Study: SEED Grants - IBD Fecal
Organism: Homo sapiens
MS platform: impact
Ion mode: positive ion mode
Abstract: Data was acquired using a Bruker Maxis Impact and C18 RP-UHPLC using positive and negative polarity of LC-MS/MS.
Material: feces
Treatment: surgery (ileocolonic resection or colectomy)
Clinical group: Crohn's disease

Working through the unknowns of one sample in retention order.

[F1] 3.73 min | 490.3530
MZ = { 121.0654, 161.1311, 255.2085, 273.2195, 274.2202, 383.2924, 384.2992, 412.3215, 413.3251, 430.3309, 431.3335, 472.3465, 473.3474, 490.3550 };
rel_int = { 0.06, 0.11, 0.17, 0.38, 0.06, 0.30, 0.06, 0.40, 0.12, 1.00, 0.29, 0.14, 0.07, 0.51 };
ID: Neutral losses: C2H4O2 to 430.3309. Fragments with one fitting formula: 161.1311 C12H17+.

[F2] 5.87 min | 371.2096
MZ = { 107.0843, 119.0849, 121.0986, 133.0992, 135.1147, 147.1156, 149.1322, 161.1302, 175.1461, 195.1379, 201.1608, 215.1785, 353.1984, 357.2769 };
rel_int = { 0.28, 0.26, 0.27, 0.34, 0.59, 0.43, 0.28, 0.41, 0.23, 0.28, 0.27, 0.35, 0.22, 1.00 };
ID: Neutral losses: H2O to 353.1984. Fragments with one fitting formula: 149.1322 C11H17+, 147.1156 C11H15+, 119.0849 C9H11+, 107.0843 C8H11+.

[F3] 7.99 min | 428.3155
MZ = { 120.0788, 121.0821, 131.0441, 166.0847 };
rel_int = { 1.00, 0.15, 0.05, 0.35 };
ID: Tentatively the lipid FA 18:2 amide of phenylalanine (C27H41NO3, [M+H]+). Confidence 0.67.
Assigned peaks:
- 120.0788 C8H10N+
- 166.0847 C9H12NO2+

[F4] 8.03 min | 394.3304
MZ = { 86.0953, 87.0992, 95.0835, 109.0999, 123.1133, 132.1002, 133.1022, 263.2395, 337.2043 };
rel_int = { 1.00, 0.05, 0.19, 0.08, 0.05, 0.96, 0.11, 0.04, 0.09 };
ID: Tentatively the lipid FA 18:2 amide of leucine (C24H43NO3, [M+H]+). Confidence 0.64.
Assigned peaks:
- 86.0953 C5H12N+
- 95.0835 C7H11+
- 109.0999 C8H13+
- 132.1002 C6H14NO2+
